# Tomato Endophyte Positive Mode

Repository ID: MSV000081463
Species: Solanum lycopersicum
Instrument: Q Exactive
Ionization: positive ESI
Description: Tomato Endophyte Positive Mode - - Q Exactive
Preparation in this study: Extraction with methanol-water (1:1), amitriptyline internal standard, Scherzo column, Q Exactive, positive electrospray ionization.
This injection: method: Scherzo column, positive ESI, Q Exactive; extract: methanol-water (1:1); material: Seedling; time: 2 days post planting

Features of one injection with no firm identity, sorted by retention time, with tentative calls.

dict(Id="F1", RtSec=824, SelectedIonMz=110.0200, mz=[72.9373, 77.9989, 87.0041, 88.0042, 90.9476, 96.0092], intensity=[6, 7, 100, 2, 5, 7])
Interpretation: Probably not a sample metabolite as such: magnesium adduct ion, MgC2H4N3O+. (p = 0.92)

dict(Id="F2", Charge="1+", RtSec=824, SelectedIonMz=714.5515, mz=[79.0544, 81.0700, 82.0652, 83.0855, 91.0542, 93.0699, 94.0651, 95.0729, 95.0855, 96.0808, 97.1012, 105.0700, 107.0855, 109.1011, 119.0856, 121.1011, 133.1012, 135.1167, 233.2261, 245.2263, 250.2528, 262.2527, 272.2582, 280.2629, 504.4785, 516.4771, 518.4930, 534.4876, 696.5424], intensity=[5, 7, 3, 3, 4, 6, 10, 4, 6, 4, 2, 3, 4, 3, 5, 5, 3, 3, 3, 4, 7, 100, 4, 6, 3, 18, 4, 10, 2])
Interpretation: A weak lead: HexCer 34:2;O3, C40H75NO9, [M+H]+. (p = 0.62).
Annotated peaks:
79.0544: C6H7+
81.0700: C6H9+
91.0542: C7H7+
93.0699: C7H9+
94.0651: C6H8N+
95.0855: C7H11+
119.0856: C9H11+
121.1011: C9H13+
245.2263: C18H29+
250.2528: C17H32N+
262.2527: C18H32N+
280.2629: C18H34NO+
516.4771: C34H62NO2+
518.4930: C34H64NO2+
534.4876: C34H64NO3+

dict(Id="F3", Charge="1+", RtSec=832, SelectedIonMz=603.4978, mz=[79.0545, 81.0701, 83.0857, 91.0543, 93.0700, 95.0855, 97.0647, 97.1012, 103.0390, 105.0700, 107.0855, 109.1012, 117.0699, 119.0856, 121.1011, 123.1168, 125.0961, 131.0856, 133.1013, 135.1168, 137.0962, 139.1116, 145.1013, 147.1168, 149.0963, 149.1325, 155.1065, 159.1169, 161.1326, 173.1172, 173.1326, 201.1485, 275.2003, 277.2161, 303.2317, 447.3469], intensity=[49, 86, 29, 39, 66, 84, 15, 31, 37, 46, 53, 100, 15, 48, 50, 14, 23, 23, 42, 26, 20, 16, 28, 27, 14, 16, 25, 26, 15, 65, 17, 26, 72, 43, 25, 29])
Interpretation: Ranked ion formulas (unconfirmed): C38H67O5+ (100% of fragment height). Top candidate: [M+H]+ of C38H66O5. If C38H67O5+: main product ions: 447.3469 C28H47O4+, 303.2317 C20H31O2+, 277.2161 C18H29O2+, 275.2003 C18H27O2+, 201.1485 C11H21O3+, 173.1326 C13H17+, 173.1172 C9H17O3+, 161.1326 C12H17+, 159.1169 C12H15+, 155.1065 C9H15O2+, 149.1325 C11H17+, 149.0963 C10H13O+, 147.1168 C11H15+, 145.1013 C11H13+, 139.1116 C9H15O+, 137.0962 C9H13O+, 135.1168 C10H15+, 133.1013 C10H13+, 131.0856 C10H11+, 125.0961 C8H13O+, 123.1168 C9H15+, 121.1011 C9H13+, 119.0856 C9H11+, 117.0699 C9H9+, 109.1012 C8H13+, 107.0855 C8H11+, 105.0700 C8H9+, 103.0390 C4H7O3+, 97.1012 C7H13+, 97.0647 C6H9O+, 95.0855 C7H11+, 93.0700 C7H9+, 91.0543 C7H7+, 83.0857 C6H11+, 81.0701 C6H9+, 79.0545 C6H7+.

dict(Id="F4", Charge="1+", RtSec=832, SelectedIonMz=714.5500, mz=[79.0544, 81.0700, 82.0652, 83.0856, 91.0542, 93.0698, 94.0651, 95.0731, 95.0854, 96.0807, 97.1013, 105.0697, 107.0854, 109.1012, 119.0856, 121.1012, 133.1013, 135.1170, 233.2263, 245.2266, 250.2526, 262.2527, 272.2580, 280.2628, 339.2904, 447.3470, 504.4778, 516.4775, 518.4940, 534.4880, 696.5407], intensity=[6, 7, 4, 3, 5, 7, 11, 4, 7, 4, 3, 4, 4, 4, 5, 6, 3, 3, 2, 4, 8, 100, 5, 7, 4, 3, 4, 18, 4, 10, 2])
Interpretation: A weak lead: HexCer 34:2;O3, C40H75NO9, [M+H]+. (p = 0.62).
Annotated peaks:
79.0544: C6H7+
81.0700: C6H9+
82.0652: C5H8N+
91.0542: C7H7+
93.0698: C7H9+
94.0651: C6H8N+
95.0854: C7H11+
107.0854: C8H11+
119.0856: C9H11+
121.1012: C9H13+
245.2266: C18H29+
250.2526: C17H32N+
262.2527: C18H32N+
272.2580: C16H34NO2+
280.2628: C18H34NO+
339.2904: C21H39O3+
516.4775: C34H62NO2+
534.4880: C34H64NO3+

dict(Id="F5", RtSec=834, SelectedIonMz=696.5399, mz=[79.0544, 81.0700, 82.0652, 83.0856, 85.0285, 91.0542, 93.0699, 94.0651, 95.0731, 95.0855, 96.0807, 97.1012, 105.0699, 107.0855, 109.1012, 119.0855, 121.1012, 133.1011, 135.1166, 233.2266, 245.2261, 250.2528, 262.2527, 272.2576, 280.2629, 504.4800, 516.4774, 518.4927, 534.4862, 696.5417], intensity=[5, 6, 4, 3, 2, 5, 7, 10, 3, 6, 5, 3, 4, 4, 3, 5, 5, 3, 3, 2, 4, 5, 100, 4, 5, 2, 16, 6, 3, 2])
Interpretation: A weak lead: HexCer 34:3;O2, C40H73NO8, [M+H]+. (p = 0.56).
Annotated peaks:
79.0544: C6H7+
81.0700: C6H9+
82.0652: C5H8N+
91.0542: C7H7+
93.0699: C7H9+
94.0651: C6H8N+
95.0855: C7H11+
96.0807: C6H10N+
105.0699: C8H9+
119.0855: C9H11+
121.1012: C9H13+
250.2528: C17H32N+
262.2527: C18H32N+
280.2629: C18H34NO+
516.4774: C34H62NO2+
518.4927: C34H64NO2+
696.5417: C40H74NO8+ (precursor)

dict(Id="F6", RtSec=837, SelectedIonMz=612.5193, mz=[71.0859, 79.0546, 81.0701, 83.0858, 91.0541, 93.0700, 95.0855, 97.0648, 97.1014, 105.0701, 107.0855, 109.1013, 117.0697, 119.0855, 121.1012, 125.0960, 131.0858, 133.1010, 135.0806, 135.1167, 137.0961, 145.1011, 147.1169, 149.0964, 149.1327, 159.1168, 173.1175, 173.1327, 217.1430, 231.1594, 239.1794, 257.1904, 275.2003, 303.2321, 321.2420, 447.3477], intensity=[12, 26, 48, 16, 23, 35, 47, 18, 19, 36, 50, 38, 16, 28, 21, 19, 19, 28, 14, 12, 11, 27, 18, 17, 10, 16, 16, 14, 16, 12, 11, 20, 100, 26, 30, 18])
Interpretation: Ion formula probably C36H70NO6+. (p = 0.70).
Annotated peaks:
71.0859: C5H11+
79.0546: C6H7+
81.0701: C6H9+
83.0858: C6H11+
91.0541: C7H7+
93.0700: C7H9+
95.0855: C7H11+
97.0648: C6H9O+
97.1014: C7H13+
105.0701: C8H9+
107.0855: C8H11+
109.1013: C8H13+
117.0697: C9H9+
119.0855: C9H11+
121.1012: C9H13+
125.0960: C8H13O+
131.0858: C10H11+
133.1010: C10H13+
135.0806: C9H11O+
135.1167: C10H15+
137.0961: C9H13O+
145.1011: C11H13+
147.1169: C11H15+
149.0964: C10H13O+
149.1327: C11H17+
159.1168: C12H15+
173.1175: C9H17O3+
173.1327: C13H17+
217.1430: C11H21O4+
231.1594: C12H23O4+
239.1794: C18H23+
257.1904: C18H25O+
275.2003: C18H27O2+
303.2321: C20H31O2+
321.2420: C20H33O3+

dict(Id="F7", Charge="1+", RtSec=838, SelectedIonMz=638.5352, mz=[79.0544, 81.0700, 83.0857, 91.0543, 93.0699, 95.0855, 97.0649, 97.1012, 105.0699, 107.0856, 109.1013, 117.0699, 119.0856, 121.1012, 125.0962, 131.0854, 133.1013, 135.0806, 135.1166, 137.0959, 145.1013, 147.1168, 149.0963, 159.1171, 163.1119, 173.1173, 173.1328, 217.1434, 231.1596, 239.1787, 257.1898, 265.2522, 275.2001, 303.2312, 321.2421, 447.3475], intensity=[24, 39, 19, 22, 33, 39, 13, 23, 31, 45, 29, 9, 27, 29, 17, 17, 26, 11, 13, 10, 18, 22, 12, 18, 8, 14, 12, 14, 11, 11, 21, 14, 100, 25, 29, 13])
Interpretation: Ranked ion formulas (unconfirmed): C38H72NO6+ (100% of fragment height). Top candidate: [M+NH4]+ of C38H68O6. If C38H72NO6+: fragments: 321.2421 C20H33O3+, 303.2312 C20H31O2+, 275.2001 C18H27O2+, 265.2522 C18H33O+, 257.1898 C18H25O+, 239.1787 C18H23+, 231.1596 C12H23O4+, 217.1434 C11H21O4+, 173.1328 C13H17+, 173.1173 C9H17O3+, 163.1119 C11H15O+, 159.1171 C12H15+, 149.0963 C10H13O+, 147.1168 C11H15+, 145.1013 C11H13+, 137.0959 C9H13O+, 135.1166 C10H15+, 135.0806 C9H11O+, 133.1013 C10H13+, 131.0854 C10H11+, 125.0962 C8H13O+, 121.1012 C9H13+, 119.0856 C9H11+, 117.0699 C9H9+, 109.1013 C8H13+, 107.0856 C8H11+, 105.0699 C8H9+, 97.1012 C7H13+, 97.0649 C6H9O+, 95.0855 C7H11+, 93.0699 C7H9+, 91.0543 C7H7+, 83.0857 C6H11+, 81.0700 C6H9+, 79.0544 C6H7+.

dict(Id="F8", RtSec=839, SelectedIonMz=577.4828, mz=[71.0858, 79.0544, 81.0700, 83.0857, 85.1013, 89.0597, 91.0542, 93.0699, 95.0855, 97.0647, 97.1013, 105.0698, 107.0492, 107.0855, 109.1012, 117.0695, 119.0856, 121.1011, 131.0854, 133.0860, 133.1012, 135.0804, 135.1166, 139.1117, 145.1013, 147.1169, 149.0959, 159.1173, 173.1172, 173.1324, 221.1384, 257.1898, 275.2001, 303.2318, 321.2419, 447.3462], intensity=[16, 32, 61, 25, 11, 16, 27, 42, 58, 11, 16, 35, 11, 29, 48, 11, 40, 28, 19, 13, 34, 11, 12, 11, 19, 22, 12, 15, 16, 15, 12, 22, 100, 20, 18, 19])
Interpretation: Ion formula probably C36H65O5+. (p = 0.60).
Annotated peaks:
71.0858: C5H11+
79.0544: C6H7+
81.0700: C6H9+
83.0857: C6H11+
85.1013: C6H13+
91.0542: C7H7+
93.0699: C7H9+
95.0855: C7H11+
97.0647: C6H9O+
97.1013: C7H13+
105.0698: C8H9+
107.0492: C7H7O+
107.0855: C8H11+
109.1012: C8H13+
117.0695: C9H9+
119.0856: C9H11+
121.1011: C9H13+
131.0854: C10H11+
133.1012: C10H13+
135.0804: C9H11O+
135.1166: C10H15+
139.1117: C9H15O+
145.1013: C11H13+
147.1169: C11H15+
149.0959: C10H13O+
159.1173: C12H15+
173.1172: C9H17O3+
173.1324: C13H17+
257.1898: C18H25O+
275.2001: C18H27O2+
303.2318: C20H31O2+
321.2419: C20H33O3+
447.3462: C28H47O4+

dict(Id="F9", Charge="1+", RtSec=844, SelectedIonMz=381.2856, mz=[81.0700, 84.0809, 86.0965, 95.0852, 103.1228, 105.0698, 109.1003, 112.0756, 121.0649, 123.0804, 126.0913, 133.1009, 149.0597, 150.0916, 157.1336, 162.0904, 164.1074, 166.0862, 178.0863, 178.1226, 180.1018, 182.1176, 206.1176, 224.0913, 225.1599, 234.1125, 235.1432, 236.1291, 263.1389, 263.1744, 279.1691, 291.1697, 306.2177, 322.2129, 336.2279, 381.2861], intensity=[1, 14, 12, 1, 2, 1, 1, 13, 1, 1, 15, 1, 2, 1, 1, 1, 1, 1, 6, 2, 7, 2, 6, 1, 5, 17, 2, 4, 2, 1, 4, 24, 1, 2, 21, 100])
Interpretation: Ranked ion formulas (unconfirmed): C20H37N4O3+ (80% of fragment height). Precursor loses C2H7N to 336.2279, C3H9N to 322.2129. By mass alone: 126.0913 C7H12NO+, 112.0756 C6H10NO+, 103.1228 C5H15N2+, 86.0965 C5H12N+, 84.0809 C5H10N+.

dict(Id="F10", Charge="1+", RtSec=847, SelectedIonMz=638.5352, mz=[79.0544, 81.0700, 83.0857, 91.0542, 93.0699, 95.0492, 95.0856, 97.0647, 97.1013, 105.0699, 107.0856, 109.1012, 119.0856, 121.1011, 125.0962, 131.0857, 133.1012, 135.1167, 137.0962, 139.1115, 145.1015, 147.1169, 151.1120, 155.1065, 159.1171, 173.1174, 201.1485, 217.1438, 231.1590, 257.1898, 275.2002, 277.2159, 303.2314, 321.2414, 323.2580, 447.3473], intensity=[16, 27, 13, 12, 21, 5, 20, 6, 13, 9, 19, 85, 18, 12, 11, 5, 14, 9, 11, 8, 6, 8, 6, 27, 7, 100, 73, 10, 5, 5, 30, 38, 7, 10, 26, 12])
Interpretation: Ranked ion formulas (unconfirmed): C38H72NO6+ (97% of fragment height). Top candidate: [M+NH4]+ of C38H68O6. If C38H72NO6+: main product ions: 323.2580 C20H35O3+, 321.2414 C20H33O3+, 303.2314 C20H31O2+, 277.2159 C18H29O2+, 275.2002 C18H27O2+, 257.1898 C18H25O+, 231.1590 C12H23O4+, 217.1438 C11H21O4+, 201.1485 C11H21O3+, 173.1174 C9H17O3+, 159.1171 C12H15+, 155.1065 C9H15O2+, 151.1120 C10H15O+, 147.1169 C11H15+, 145.1015 C11H13+, 139.1115 C9H15O+, 137.0962 C9H13O+, 135.1167 C10H15+, 133.1012 C10H13+, 131.0857 C10H11+, 125.0962 C8H13O+, 121.1011 C9H13+, 119.0856 C9H11+, 109.1012 C8H13+, 107.0856 C8H11+, 105.0699 C8H9+, 97.1013 C7H13+, 97.0647 C6H9O+, 95.0856 C7H11+, 95.0492 C6H7O+, 93.0699 C7H9+, 91.0542 C7H7+, 83.0857 C6H11+, 81.0700 C6H9+, 79.0544 C6H7+.

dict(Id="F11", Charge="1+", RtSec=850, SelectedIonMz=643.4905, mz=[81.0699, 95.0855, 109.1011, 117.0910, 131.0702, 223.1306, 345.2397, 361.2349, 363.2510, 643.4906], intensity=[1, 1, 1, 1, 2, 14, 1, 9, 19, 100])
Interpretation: Ion formula probably C38H68NaO6+. (p = 0.61).
Annotated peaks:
81.0699: C6H9+
117.0910: C6H13O2+
131.0702: C6H11O3+
223.1306: C11H20NaO3+
345.2397: C20H34NaO3+
361.2349: C20H34NaO4+
363.2510: C20H36NaO4+
643.4906: C38H68NaO6+ (precursor)

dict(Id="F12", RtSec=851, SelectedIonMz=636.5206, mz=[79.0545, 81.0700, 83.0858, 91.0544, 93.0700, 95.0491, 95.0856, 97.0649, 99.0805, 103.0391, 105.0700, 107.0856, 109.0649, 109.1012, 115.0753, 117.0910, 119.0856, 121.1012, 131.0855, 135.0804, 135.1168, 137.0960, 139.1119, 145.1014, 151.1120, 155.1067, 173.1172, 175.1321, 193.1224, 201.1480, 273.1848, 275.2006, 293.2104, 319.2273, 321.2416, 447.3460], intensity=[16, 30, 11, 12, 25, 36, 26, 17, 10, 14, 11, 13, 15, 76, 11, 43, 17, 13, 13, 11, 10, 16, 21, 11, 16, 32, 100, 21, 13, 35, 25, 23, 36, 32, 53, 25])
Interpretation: Ranked ion formulas (unconfirmed): C38H70NO6+ (100% of fragment height). Top candidate: [M+NH4]+ of C38H66O6. If C38H70NO6+: fragment formulas: 447.3460 C28H47O4+, 321.2416 C20H33O3+, 319.2273 C20H31O3+, 293.2104 C18H29O3+, 275.2006 C18H27O2+, 273.1848 C18H25O2+, 201.1480 C11H21O3+, 193.1224 C12H17O2+, 175.1321 C9H19O3+, 173.1172 C9H17O3+, 155.1067 C9H15O2+, 151.1120 C10H15O+, 145.1014 C11H13+, 139.1119 C9H15O+, 137.0960 C9H13O+, 135.1168 C10H15+, 135.0804 C9H11O+, 131.0855 C10H11+, 121.1012 C9H13+, 119.0856 C9H11+, 117.0910 C6H13O2+, 115.0753 C6H11O2+, 109.1012 C8H13+, 109.0649 C7H9O+, 107.0856 C8H11+, 105.0700 C8H9+, 103.0391 C4H7O3+, 99.0805 C6H11O+, 97.0649 C6H9O+, 95.0856 C7H11+, 95.0491 C6H7O+, 93.0700 C7H9+, 91.0544 C7H7+, 83.0858 C6H11+, 81.0700 C6H9+, 79.0545 C6H7+.

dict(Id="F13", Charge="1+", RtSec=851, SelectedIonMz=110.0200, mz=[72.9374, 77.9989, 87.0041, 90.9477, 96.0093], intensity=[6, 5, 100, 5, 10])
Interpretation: Probably not a sample metabolite as such: magnesium adduct ion, MgC2H4N3O+. (p = 0.92)

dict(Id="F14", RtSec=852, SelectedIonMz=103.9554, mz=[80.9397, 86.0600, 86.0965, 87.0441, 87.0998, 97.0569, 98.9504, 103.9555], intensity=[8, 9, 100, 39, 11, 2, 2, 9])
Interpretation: Unassigned.

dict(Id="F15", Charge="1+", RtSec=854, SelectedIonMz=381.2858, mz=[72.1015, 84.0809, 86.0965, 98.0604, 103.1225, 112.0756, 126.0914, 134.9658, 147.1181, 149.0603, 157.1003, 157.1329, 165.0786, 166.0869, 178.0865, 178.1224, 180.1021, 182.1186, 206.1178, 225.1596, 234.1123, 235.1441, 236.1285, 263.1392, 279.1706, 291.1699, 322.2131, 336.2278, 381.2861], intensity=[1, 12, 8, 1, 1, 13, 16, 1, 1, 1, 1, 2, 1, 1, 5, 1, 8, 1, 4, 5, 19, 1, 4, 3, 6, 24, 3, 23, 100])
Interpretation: Ranked ion formulas (unconfirmed): C20H37N4O3+ (78% of fragment height). Precursor loses C2H7N to 336.2278, C3H9N to 322.2131. By mass alone: 126.0914 C7H12NO+, 112.0756 C6H10NO+, 86.0965 C5H12N+, 84.0809 C5H10N+.

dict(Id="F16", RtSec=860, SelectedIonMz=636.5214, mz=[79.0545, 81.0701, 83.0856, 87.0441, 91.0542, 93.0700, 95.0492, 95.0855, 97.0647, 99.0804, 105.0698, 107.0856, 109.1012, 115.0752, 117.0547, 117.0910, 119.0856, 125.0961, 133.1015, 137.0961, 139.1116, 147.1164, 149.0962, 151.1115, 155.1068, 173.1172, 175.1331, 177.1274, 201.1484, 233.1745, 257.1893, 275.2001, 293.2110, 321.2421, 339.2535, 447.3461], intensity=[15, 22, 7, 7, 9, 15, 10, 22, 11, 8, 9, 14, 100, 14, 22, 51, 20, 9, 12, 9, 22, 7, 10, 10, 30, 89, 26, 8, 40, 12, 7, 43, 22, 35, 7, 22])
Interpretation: Ranked ion formulas (unconfirmed): C38H70NO6+ (100% of fragment height). By mass alone: 173.1172 C9H17O3+, 155.1068 C9H15O2+, 149.0962 C10H13O+, 147.1164 C11H15+, 139.1116 C9H15O+, 137.0961 C9H13O+, 133.1015 C10H13+, 125.0961 C8H13O+, 119.0856 C9H11+, 117.0910 C6H13O2+, 117.0547 C5H9O3+, 115.0752 C6H11O2+, 109.1012 C8H13+, 107.0856 C8H11+, 105.0698 C8H9+, 99.0804 C6H11O+, 97.0647 C6H9O+, 95.0855 C7H11+, 95.0492 C6H7O+, 93.0700 C7H9+, 91.0542 C7H7+, 87.0441 C4H7O2+, 83.0856 C6H11+, 81.0701 C6H9+, 79.0545 C6H7+.
